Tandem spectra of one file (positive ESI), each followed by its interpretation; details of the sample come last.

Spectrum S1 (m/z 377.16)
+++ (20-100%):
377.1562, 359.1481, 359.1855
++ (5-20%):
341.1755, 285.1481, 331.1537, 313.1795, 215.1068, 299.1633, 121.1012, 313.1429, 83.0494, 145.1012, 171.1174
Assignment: Small ions: 171.1174 C13H15+, 145.1012 C11H13+, 121.1012 C9H13+, 83.0494 C5H7O+. Retention time: 418 s.

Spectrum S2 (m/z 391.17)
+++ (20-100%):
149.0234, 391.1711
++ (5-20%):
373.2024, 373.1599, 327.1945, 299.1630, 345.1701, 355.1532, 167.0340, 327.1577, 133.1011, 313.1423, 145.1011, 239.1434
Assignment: Likely calcium adduct ion: CaC16H33NO5S+. Confidence 0.53. Retention time: 419 s.

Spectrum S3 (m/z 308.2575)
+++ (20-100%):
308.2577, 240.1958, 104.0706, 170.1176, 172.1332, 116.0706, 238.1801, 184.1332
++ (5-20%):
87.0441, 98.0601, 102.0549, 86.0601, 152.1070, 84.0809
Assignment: Small ions: 172.1332 C9H18NO2+, 170.1176 C9H16NO2+, 152.1070 C9H14NO+, 116.0706 C5H10NO2+, 104.0706 C4H10NO2+, 102.0549 C4H8NO2+, 98.0601 C5H8NO+, 87.0441 C4H7O2+, 86.0601 C4H8NO+, 84.0809 C5H10N+. Retention time: 420 s.

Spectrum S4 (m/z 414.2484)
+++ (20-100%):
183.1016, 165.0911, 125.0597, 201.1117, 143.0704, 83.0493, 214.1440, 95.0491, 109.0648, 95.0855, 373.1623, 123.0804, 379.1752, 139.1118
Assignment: Small ions: 143.0704 C7H11O3+, 139.1118 C9H15O+, 125.0597 C7H9O2+, 123.0804 C8H11O+, 109.0648 C7H9O+, 95.0855 C7H11+, 95.0491 C6H7O+, 83.0493 C5H7O+. Retention time: 420 s.

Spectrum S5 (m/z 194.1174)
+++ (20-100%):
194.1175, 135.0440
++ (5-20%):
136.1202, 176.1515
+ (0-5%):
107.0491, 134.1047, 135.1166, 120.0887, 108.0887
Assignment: Small ions: 135.1166 C10H15+, 107.0491 C7H7O+. Retention time: 421 s.

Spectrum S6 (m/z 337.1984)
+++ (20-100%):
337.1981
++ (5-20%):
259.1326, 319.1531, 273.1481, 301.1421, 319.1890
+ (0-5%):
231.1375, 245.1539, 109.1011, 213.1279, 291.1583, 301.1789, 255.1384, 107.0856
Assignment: Small ions: 109.1011 C8H13+, 107.0856 C8H11+. Retention time: 421 s.

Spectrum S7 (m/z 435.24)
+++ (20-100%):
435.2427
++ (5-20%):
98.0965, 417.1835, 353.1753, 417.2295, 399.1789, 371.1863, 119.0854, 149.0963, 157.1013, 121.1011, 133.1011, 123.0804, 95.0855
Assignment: Small ions: 157.1013 C12H13+, 149.0963 C10H13O+, 133.1011 C10H13+, 123.0804 C8H11O+, 121.1011 C9H13+, 119.0854 C9H11+, 98.0965 C6H12N+, 95.0855 C7H11+. Retention time: 421 s.

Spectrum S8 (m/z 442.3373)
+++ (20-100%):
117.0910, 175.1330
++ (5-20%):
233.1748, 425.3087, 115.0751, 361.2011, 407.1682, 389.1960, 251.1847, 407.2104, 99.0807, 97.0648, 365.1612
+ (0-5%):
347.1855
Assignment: Small ions: 117.0910 C6H13O2+, 115.0751 C6H11O2+, 99.0807 C6H11O+, 97.0648 C6H9O+. Retention time: 422 s.

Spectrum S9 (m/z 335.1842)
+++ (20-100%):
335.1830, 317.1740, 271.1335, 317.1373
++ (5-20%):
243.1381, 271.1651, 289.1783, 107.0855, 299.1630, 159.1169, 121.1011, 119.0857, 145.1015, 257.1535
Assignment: Small ions: 159.1169 C12H15+, 145.1015 C11H13+, 121.1011 C9H13+, 119.0857 C9H11+, 107.0855 C8H11+. Retention time: 423 s.

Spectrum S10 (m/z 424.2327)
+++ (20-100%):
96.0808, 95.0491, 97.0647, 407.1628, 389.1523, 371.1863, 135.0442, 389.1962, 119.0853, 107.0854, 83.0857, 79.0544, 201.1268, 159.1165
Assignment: Small ions: 159.1165 C12H15+, 119.0853 C9H11+, 107.0854 C8H11+, 97.0647 C6H9O+, 96.0808 C6H10N+, 95.0491 C6H7O+, 83.0857 C6H11+, 79.0544 C6H7+. Retention time: 423 s.

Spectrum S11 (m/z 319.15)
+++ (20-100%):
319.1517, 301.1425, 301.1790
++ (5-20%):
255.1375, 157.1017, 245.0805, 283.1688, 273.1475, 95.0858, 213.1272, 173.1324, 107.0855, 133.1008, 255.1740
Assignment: Small ions: 173.1324 C13H17+, 157.1017 C12H13+, 133.1008 C10H13+, 107.0855 C8H11+, 95.0858 C7H11+. Retention time: 423 s.

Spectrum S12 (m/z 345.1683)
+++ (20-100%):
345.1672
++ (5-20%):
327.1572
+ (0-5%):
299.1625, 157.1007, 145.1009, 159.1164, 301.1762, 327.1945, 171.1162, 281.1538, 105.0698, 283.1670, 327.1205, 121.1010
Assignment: Small ions: 171.1162 C13H15+, 159.1164 C12H15+, 157.1007 C12H13+, 145.1009 C11H13+, 121.1010 C9H13+, 105.0698 C8H9+. Retention time: 423 s.

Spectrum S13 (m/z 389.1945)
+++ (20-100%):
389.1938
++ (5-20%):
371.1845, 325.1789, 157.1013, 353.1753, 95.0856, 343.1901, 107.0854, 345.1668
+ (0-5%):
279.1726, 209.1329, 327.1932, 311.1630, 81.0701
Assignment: Small ions: 157.1013 C12H13+, 107.0854 C8H11+, 95.0856 C7H11+, 81.0701 C6H9+. Retention time: 424 s.

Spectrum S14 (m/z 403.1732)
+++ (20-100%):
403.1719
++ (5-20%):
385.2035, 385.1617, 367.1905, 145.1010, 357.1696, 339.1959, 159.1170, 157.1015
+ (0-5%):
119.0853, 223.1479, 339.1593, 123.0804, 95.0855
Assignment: Small ions: 159.1170 C12H15+, 157.1015 C12H13+, 145.1010 C11H13+, 123.0804 C8H11O+, 119.0853 C9H11+, 95.0855 C7H11+. Retention time: 424 s.

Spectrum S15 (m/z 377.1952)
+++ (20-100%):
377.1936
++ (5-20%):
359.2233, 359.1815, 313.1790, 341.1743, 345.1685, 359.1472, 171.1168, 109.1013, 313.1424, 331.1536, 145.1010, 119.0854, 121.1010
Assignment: Small ions: 171.1168 C13H15+, 145.1010 C11H13+, 121.1010 C9H13+, 119.0854 C9H11+, 109.1013 C8H13+. Retention time: 426 s.

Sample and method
Source given for the study: environmental samples
MS platform: Q Exactive
Material: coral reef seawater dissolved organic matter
Setting: coral reef
Extract: PPL solid phase extraction
Data set: Coral Reef DOM - HRAMP
